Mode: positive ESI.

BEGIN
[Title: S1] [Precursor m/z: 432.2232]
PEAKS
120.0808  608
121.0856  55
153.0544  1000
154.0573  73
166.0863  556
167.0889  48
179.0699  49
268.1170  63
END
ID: Small ions: 153.0544 C8H9O3+, 120.0808 C8H10N+. Formula: undetermined. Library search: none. Retention 32 s.

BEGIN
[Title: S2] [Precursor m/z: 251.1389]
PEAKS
117.0330  98 C8H5O+
135.0439  292 C8H7O2+ (*C=Cc1ccc(O)c(O)c1)
145.0285  176
163.0387  1000 C9H7O3+ caffeoyl acylium
164.0425  79
END
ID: Likely Caffeoyl putrescin, NCCCCNC(=O)C=Cc1ccc(O)c(O)c1 (C13H18N2O3, [M+H]+). Likely class: Cinnamic acids and derivatives. Confidence 0.88. Retention 46 s.
Ranked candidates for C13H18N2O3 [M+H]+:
  Caffeoyl putrescin, NCCCCNC(=O)C=Cc1ccc(O)c(O)c1 (0.88)
  other (0.12)

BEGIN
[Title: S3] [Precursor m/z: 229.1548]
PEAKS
70.0651  73 C4H8N+
80.0497  68 C5H6N+
84.0812  48 C5H10N+
96.0823  43
110.0607  151 C6H8NO+
114.0551  93 C5H8NO2+
114.0917  44 C6H12NO+
124.0752  68 C7H10NO+
126.0544  91 C6H8NO2+
136.0763  103 C8H10NO+
138.0555  249
138.0904  51 C8H12NO+
142.0861  1000 C7H12NO2+
143.0907  47
154.0499  477
155.0554  58
164.0705  85
167.0687  107
170.0820  40
180.0645  98
192.0665  45
210.0803  50
229.1543  957 C11H21N2O3+ precursor
END
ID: [M]+ of C11H21N2O3; best candidate, uncertain: Tmap, CC(C(=O)N1CCCC1C(=O)[O-])[N+](C)(C)C. A better scan would help confirm this. Confidence 0.63. Retention 21 s.
Ranked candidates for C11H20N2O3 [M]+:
  Tmap, CC(C(=O)N1CCCC1C(=O)[O-])[N+](C)(C)C (0.63)
  other (0.37)

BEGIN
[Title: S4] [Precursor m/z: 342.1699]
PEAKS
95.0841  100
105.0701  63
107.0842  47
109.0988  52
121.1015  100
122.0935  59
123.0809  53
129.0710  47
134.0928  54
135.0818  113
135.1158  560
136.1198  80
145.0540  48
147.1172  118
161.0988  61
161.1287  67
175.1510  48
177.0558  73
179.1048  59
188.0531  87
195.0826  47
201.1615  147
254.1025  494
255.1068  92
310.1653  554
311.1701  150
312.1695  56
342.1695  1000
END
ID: The ion is C20H24NO4+. Retention 209 s.

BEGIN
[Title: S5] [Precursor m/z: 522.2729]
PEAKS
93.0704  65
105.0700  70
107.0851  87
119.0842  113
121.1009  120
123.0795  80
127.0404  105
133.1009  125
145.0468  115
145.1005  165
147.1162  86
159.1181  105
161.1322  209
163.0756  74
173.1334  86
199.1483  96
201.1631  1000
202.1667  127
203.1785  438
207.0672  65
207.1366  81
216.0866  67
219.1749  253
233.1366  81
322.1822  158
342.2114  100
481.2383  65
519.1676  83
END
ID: Small ions: 161.1322 C12H17+, 147.1162 C11H15+, 145.1005 C11H13+, 133.1009 C10H13+, 121.1009 C9H13+, 107.0851 C8H11+, 105.0700 C8H9+, 93.0704 C7H9+. Formula: undetermined. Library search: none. Retention 195 s.

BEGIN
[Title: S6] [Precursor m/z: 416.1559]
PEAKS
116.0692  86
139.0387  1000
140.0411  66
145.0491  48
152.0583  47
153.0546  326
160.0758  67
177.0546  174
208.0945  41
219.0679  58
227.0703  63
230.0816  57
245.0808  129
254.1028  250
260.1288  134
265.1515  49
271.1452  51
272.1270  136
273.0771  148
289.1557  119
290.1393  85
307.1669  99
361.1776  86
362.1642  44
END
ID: Neutral losses: C6H10O5 to 254.1028. Small ions: 153.0546 C8H9O3+, 139.0387 C7H7O3+. Formula: undetermined. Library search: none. Retention 26 s.

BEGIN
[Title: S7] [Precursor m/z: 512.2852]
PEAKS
247.1569  18
332.2216  48 C20H30NO3+
333.2253  11
350.2325  218 C20H32NO4+
351.2354  51
380.1703  9 C19H26NO7+
494.2744  22 C26H40NO8+
512.2851  1000 C26H42NO9+ precursor
END
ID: Ion C26H42NO9+, likely [M+H]+ of C26H41NO9; structure open. Confidence 0.80. Retention 172 s.

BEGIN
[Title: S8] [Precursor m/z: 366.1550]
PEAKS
186.0911  594 C12H12NO+
187.0948  72
204.1016  1000 C12H14NO2+
205.1047  118
366.1548  66 C18H24NO7+ precursor
END
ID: Ion C18H24NO7+, likely [M+H]+ of C18H23NO7; structure open. Confidence 0.84. Retention 126 s.
Ranked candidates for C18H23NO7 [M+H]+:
  O=C(CCCc1c[nH]c2ccccc12)OC1OC(CO)C(O)C(O)C1O (0.18)
  OCC1OC(OCCNc2cc(O)cc3ccccc23)C(O)C(O)C1O (in silico) (0.05)
  other (0.77)

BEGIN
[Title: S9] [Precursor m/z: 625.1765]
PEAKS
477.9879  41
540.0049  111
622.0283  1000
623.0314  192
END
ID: The ion is C28H33O16+. Some main peaks are unassigned, so the spectrum may be mixed. Retention 208 s.

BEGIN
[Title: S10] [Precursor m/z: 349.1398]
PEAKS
118.0639  85
130.0651  281 C9H8N+
132.0797  126 C9H10N+
143.0730  74
144.0799  410 C10H10N+
145.0311  83
146.0604  777 C9H8NO+
147.0647  139
156.0798  398 C11H10N+
161.0612  66
163.0379  90 C9H7O3+
168.0800  190 C12H10N+
170.0602  214 C11H8NO+
177.0565  135 C13H7N+•
183.0924  123 C12H11N2+
184.0751  81 C12H10NO+
188.0704  1000 C11H10NO2+
189.0741  100
202.0842  87
217.0495  487 C12H9O4+
218.0636  74
219.0636  76
228.0620  73
229.0986  148
230.0854  72
258.1108  80
332.1121  210 C17H18NO6+
347.1686  186
END
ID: Ion C17H21N2O6+, likely [M+H]+ of C17H20N2O6; structure open. Confidence 0.76. Retention 51 s.

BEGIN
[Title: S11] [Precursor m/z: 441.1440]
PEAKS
85.0280  61 C4H5O2+
92.0482  92
94.0662  87
97.0291  97 C5H5O2+
108.0458  257
121.0569  64
122.0591  104 C7H8NO+
124.0381  93 C4H4N4O+•
124.0865  517 C6H10N3+ (*Nc1nc(C)cc(C)n1)
127.0382  85 C6H7O3+
134.0558  84 C3H8N3O3+
145.0490  168 C6H9O4+
153.0547  164 C8H9O3+
156.0107  210 C6H6NO2S+
186.0325  217 C6H8N3O2S+ (*S(=O)(=O)Nc1nc(C)cc(C)n1)
204.0434  908
205.0490  96
236.0929  91
238.1104  96 C9H20NO4S+
254.1013  500 C12H16NO5+ (*c1ccc(NC2OC(CO)C(O)C(O)C2O)cc1)
255.1085  108 C10H15N4O4+
263.1304  66
279.0940  137
318.0669  309 C15H14N2O4S+•
321.1032  139 C16H19NO4S+•
322.1003  61
439.2167  94
441.1454  1000 C18H25N4O7S+ precursor
END
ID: Likely Cc1cc(C)nc(NS(=O)(=O)c2ccc(NC3OC(CO)C(O)C(O)C3O)cc2)n1 (C18H24N4O7S, [M+H]+). Likely class: Benzene and substituted derivatives. Confidence 0.74. Retention 67 s.
Ranked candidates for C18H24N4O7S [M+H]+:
  Cc1cc(C)nc(NS(=O)(=O)c2ccc(NC3OC(CO)C(O)C(O)C3O)cc2)n1 (0.74)
  other (0.26)

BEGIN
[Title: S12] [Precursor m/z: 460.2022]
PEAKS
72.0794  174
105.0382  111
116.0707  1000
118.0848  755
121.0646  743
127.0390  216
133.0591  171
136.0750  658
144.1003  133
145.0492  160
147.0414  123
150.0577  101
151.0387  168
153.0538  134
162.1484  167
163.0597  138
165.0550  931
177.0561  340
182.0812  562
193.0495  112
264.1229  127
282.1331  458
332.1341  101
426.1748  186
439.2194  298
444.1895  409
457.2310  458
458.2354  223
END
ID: Small ions: 162.1484 C8H20NO2+, 127.0390 C6H7O3+, 121.0646 C8H9O+, 116.0707 C5H10NO2+. Formula: undetermined. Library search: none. Retention 20 s.

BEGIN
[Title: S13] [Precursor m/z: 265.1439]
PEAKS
91.0540  104 C7H7+
105.0695  213 C8H9+
117.0332  200 C8H5O+
119.0855  355 C9H11+
121.0644  161 C8H9O+
129.0691  107 C10H9+
131.0854  240 C10H11+
135.0800  259 C9H11O+
143.0847  113 C11H11+
144.0925  104 C11H12+•
145.0280  752 C9H5O2+
145.0635  96
145.1012  176 C11H13+
147.0802  314 C10H11O+
147.1165  104 C11H15+
149.0594  199 C9H9O2+
158.0722  180 C11H10O+•
159.0799  242 C11H11O+
159.1164  190 C12H15+
161.0963  147 C11H13O+
172.0882  166 C12H12O+•
173.0950  95 C12H13O+
173.1323  91 C13H17+
175.0750  247 C11H11O2+
175.1123  128 C12H15O+
177.0544  1000 C10H9O3+
187.1114  136 C13H15O+
201.1276  91 C14H17O+
END
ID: Ion C15H21O4+, likely [M+H]+ of C15H20O4; structure open. Confidence 0.73. Retention 95 s.

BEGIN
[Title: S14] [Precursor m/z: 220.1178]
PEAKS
70.0284  116 C3H4NO+
81.0329  55 C5H5O+
85.0677  94
90.0561  219
95.0335  57 C2H7O4+
95.0499  252 C6H7O+
96.0823  87
98.0239  456 C4H4NO2+
98.9743  110
103.0765  87
112.0759  100 C6H10NO+
112.9918  61
113.0589  134 C6H9O2+
116.0342  134 C4H6NO3+ (*C(=O)NCCC(=O)O)
124.0759  1000 C7H10NO+
128.9832  74
130.0657  195 C9H8N+
132.0447  376 C8H6NO+
137.0223  128
142.0858  427 C7H12NO2+
157.0700  86
158.0614  152
160.0963  73 C7H14NO3+ (*CNC(=O)C(O)C(C)(C)CO)
166.0859  84 C9H12NO2+
174.0597  52
184.1004  115
185.1009  54
202.1077  247 C9H16NO4+
END
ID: Likely pantothenic acid, CC(C)(CO)C(O)C(=O)NCCC(=O)O (C9H17NO5, [M+H]+). Confidence 0.79. Retention 38 s.
Ranked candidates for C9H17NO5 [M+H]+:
  pantothenic acid, CC(C)(CO)C(O)C(=O)NCCC(=O)O (0.79)
  3-[(3,5-dihydroxy-3-methylpentanoyl)amino]propanoic acid, CC(O)(CCO)CC(=O)NCCC(=O)O (0.03)
  other (0.18)

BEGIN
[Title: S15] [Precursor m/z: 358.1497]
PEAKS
123.0437  65 C7H7O2+
139.0388  42 C7H7O3+
151.0388  77 C8H7O3+
151.0754  75 C9H11O2+
153.0542  41 C8H9O3+
161.0593  58 C10H9O2+
178.0858  41 C10H12NO2+
179.0701  1000 C10H11O3+
180.0735  101
196.0966  636 C10H14NO3+
197.0993  63
358.1484  58 C16H24NO8+ precursor
END
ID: Ion formula probably C16H24NO8+. Confidence 0.77. Retention 28 s.

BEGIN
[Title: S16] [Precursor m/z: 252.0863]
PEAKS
103.0543  126 C8H7+
118.0643  107 C8H8N+
120.0804  1000 C8H10N+
121.0836  68
128.0480  53
146.0597  396 C9H8NO+
188.0710  87 C11H10NO2+
206.0813  66 C11H12NO3+
END
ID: [M+H]+ of C12H13NO5; best candidate, uncertain: n-carboxyacetyl-d-phenylalanine, O=C(O)CC(=O)NC(Cc1ccccc1)C(=O)O. Confidence 0.52. Retention 194 s.
Ranked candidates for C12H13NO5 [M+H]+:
  n-carboxyacetyl-d-phenylalanine, O=C(O)CC(=O)NC(Cc1ccccc1)C(=O)O (0.52)
  other (0.48)

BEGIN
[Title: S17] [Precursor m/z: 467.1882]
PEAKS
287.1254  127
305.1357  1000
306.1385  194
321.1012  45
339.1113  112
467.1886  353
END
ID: Neutral losses: C6H10O5 to 305.1357, C6H12O6 to 287.1254. Formula: undetermined. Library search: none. Retention 95 s.

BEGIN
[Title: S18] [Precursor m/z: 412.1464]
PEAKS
85.0284  163 C4H5O2+
103.0393  49 C4H7O3+
115.0382  52 C5H7O3+
127.0384  122 C6H7O3+
136.0613  1000 C5H6N5+
137.0618  96
157.0485  143 C7H9O4+
175.0601  330 C7H11O5+
END
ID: Ion formula probably C16H22N5O8+. Confidence 0.59. Retention 45 s.

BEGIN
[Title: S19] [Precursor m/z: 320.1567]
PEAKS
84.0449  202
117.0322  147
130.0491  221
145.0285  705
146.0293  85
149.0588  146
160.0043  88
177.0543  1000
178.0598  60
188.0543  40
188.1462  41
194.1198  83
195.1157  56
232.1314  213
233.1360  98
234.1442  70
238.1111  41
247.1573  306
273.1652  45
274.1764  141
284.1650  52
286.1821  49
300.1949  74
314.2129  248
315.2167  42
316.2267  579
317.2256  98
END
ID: Small ions: 130.0491 C5H8NO3+, 84.0449 C4H6NO+. Formula: undetermined. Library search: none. Retention 174 s.

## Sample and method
Source given for the study: food metagenome
Acquired on: maXis
Method: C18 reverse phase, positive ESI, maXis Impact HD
Extract: ethanol-water
Material: food
Dataset: GFOP - Food - Plate1-26;28
Repository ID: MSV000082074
